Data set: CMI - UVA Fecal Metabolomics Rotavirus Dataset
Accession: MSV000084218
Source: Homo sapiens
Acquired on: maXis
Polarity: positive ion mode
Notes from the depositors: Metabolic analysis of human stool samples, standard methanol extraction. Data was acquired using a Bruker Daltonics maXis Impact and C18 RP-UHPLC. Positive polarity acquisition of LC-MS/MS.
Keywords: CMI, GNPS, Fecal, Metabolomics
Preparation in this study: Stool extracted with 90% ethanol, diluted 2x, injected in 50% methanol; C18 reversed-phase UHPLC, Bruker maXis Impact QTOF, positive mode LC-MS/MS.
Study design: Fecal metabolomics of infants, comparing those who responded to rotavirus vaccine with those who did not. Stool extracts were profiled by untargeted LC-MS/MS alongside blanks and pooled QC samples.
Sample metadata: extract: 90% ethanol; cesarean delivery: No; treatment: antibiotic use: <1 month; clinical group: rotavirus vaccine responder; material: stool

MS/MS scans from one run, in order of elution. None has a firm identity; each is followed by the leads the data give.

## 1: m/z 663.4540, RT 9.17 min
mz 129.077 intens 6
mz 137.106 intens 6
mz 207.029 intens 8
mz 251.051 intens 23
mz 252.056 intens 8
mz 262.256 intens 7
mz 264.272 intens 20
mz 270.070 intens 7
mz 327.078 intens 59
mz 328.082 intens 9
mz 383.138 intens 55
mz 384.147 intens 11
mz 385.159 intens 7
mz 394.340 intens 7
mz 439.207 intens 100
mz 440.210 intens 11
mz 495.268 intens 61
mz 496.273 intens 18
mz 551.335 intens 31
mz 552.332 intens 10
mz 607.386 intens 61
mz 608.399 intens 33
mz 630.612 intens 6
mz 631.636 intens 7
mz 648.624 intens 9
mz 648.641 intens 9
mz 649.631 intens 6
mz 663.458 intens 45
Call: The ion is C42H64O4P+. This scan alone may not settle the call.

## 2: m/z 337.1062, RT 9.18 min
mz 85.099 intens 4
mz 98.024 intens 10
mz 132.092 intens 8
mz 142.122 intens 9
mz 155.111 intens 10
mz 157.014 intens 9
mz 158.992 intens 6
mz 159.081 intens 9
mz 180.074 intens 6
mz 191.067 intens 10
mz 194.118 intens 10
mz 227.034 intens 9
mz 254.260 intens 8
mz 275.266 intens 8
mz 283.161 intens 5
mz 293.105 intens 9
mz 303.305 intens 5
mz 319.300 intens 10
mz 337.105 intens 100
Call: Ion formula probably C18H18NaO5+. This scan alone may not settle the call.

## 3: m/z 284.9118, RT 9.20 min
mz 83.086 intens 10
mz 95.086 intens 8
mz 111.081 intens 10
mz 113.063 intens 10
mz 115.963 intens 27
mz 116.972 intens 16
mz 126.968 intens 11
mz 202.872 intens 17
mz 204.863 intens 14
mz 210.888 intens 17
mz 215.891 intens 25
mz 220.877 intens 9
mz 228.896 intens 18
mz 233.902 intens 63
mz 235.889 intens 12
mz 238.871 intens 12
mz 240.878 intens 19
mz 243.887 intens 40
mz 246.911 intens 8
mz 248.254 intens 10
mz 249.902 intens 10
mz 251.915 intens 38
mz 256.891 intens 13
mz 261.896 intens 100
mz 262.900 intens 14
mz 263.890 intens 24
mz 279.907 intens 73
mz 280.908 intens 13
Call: Likely inorganic or metal-containing ion.

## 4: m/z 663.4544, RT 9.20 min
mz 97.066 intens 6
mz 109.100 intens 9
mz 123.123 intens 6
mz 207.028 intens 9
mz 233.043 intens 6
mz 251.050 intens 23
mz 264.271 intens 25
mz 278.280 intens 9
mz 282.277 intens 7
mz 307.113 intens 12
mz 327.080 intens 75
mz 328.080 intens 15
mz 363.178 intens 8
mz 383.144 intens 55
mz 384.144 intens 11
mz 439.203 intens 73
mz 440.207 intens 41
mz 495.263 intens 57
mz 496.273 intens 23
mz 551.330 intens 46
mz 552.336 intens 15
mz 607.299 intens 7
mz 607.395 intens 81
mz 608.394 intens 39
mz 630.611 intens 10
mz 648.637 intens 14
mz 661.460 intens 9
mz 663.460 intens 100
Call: The ion is C42H64O4P+. This scan alone may not settle the call.

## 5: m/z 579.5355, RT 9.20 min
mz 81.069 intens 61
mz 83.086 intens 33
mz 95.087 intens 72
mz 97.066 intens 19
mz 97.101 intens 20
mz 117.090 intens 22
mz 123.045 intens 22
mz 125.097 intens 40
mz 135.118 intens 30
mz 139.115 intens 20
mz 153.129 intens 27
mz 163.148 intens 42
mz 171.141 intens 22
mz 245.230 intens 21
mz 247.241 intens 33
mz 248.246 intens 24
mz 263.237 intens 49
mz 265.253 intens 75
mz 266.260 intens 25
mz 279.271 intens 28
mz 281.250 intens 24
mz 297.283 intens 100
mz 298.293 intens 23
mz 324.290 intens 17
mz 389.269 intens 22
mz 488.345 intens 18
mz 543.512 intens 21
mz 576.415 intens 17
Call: Ion formula probably C37H71O4+. This scan alone may not settle the call.

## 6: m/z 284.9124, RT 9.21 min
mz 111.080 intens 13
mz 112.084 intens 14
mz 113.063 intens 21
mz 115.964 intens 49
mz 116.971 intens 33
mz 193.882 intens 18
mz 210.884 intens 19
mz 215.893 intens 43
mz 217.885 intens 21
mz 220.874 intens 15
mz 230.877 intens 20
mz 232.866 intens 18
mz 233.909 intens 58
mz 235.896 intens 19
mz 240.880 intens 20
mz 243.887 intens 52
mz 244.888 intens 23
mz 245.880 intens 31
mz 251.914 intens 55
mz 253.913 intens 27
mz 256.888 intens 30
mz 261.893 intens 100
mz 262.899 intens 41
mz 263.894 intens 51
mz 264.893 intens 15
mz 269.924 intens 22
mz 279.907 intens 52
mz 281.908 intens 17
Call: Likely inorganic or metal-containing ion.

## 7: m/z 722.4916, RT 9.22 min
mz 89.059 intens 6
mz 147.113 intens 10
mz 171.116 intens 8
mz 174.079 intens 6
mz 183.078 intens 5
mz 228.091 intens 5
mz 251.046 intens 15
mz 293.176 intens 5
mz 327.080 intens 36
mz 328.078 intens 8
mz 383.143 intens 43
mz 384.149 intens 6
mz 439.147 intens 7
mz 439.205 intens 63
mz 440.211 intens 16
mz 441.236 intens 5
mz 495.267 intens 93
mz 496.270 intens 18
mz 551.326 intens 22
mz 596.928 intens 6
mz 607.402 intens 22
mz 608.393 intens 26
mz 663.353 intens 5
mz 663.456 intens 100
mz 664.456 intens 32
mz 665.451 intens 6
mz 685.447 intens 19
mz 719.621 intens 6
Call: Ion formula probably C44H69NO5P+.
Annotated peaks: 327.080 = C18H16O4P+; 439.205 = C26H32O4P+; 495.267 = C30H40O4P+; 663.456 = C42H64O4P+ (C2H5NO lost)

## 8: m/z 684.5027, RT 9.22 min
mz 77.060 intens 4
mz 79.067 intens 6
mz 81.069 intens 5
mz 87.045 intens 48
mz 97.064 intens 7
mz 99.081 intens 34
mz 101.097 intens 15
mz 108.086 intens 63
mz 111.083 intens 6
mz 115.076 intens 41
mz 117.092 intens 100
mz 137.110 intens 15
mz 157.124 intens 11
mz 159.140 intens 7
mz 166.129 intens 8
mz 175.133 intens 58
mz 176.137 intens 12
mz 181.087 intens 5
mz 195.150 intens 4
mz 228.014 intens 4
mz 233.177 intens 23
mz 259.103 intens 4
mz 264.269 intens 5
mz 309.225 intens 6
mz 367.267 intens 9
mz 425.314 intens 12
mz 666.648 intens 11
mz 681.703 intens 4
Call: Fragments with one fitting formula: 115.076 C6H11O2+, 99.081 C6H11O+, 87.045 C4H7O2+. No formula scored well. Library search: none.

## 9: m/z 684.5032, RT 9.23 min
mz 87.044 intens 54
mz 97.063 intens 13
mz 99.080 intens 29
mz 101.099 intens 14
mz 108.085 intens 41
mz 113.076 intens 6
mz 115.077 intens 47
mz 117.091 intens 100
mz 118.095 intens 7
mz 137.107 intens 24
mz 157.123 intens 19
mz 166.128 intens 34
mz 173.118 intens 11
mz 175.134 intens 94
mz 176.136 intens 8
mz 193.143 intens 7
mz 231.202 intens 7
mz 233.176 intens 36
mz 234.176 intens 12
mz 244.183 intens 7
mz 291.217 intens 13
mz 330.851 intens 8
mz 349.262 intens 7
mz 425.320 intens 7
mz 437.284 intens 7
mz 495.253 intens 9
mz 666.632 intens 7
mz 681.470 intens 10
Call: Fragments with one fitting formula: 173.118 C9H17O3+, 157.123 C9H17O2+, 117.091 C6H13O2+, 87.044 C4H7O2+. No formula scored well. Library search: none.

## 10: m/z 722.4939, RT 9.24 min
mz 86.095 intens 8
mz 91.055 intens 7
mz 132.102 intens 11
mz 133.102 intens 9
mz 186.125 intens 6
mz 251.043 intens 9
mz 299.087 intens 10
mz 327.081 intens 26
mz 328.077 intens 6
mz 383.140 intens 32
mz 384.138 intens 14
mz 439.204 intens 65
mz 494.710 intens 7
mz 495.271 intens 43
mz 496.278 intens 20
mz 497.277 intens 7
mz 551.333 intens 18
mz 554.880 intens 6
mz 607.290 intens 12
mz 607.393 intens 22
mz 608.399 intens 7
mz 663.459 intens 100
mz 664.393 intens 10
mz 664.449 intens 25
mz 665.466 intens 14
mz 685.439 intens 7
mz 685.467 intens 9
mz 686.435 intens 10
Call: Fragments with one fitting formula: 133.102 C10H13+, 91.055 C7H7+. No formula scored well. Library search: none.

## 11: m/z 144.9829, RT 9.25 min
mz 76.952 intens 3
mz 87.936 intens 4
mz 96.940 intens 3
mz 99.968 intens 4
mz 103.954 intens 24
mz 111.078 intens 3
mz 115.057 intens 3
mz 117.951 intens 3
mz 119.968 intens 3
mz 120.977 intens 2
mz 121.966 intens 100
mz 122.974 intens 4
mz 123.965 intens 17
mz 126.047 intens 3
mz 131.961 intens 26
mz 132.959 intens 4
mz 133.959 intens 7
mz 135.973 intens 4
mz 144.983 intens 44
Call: Likely inorganic or metal-containing ion.

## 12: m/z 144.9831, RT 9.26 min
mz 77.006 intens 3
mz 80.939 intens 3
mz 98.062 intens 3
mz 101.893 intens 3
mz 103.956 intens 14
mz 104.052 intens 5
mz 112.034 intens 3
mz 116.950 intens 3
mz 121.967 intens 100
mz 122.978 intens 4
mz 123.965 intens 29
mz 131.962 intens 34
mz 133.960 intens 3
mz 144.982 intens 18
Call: Likely inorganic or metal-containing ion.

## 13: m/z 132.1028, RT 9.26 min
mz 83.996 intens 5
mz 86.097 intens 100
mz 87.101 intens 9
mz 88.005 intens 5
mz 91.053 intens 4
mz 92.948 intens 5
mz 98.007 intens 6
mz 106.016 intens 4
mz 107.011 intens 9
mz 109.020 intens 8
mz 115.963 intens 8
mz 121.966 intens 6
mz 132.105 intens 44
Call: [M+H]+ of C6H13NO2; a weak lead is Leucine, CC(C)CC(N)C(=O)O or something close to it. Class: Carboxylic acids and derivatives.
Candidates for C6H13NO2 [M+H]+, with the chance of each: 51% Leucine, CC(C)CC(N)C(=O)O; 7% Isoleucine, CCC(C)C(N)C(=O)O; 42% not listed
Annotated peaks: 86.097 = C5H12N+ (CH2O2 lost)

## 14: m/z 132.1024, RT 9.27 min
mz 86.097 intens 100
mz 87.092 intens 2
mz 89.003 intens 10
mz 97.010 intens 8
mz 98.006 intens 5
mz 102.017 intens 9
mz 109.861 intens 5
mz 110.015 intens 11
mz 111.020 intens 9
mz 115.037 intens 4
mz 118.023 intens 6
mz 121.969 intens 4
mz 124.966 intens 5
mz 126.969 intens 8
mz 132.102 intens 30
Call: Likely formula C6H13NO2 ([M+H]+, ion C6H14NO2+). Class: Carboxylic acids and derivatives. This scan alone may not settle the call.
Candidates for C6H13NO2 [M+H]+, with the chance of each: 20% Leucine, CC(C)CC(N)C(=O)O; 7% Isoleucine, CCC(C)C(N)C(=O)O; 73% not listed
Annotated peaks: 86.097 = C5H12N+ (CH2O2 lost); 132.102 = precursor

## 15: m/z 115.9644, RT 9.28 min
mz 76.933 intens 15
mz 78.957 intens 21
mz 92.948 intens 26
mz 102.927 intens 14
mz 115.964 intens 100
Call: Likely inorganic or metal-containing ion.

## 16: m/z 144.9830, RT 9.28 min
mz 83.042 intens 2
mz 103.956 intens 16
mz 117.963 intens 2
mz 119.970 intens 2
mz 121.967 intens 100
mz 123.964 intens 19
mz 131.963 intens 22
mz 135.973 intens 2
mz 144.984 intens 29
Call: Likely inorganic or metal-containing ion.

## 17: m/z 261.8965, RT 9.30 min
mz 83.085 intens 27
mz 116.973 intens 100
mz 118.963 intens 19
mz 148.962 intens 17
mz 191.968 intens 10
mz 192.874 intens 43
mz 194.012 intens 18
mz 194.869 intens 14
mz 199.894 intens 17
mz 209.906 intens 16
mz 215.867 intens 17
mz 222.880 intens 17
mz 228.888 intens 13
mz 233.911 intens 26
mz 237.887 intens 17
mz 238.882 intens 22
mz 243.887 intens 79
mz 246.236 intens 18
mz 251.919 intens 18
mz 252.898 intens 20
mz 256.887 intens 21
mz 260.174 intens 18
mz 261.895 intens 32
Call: Likely inorganic or metal-containing ion.

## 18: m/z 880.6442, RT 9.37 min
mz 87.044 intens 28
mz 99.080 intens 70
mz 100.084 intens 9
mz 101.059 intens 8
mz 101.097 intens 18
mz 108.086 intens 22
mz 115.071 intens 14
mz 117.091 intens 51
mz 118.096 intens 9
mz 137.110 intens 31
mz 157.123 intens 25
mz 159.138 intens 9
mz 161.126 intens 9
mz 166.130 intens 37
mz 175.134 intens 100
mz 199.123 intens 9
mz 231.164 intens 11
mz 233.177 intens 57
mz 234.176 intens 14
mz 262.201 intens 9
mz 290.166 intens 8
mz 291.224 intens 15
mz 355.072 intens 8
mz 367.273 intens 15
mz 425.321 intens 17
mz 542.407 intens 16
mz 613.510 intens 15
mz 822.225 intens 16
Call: Fragments with one fitting formula: 157.123 C9H17O2+, 101.097 C6H13O+, 87.044 C4H7O2+. No formula scored well. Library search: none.

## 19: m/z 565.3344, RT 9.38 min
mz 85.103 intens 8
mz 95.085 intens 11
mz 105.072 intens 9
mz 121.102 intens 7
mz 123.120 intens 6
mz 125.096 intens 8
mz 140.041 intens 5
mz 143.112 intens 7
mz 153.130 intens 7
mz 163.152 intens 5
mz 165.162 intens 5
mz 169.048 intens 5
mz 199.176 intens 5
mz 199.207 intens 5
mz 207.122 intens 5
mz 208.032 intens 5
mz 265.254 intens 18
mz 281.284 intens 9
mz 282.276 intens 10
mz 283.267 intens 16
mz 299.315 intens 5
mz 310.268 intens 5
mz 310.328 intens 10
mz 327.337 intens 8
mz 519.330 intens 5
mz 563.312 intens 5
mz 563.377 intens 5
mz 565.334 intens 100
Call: Ion formula probably C38H45O4+.
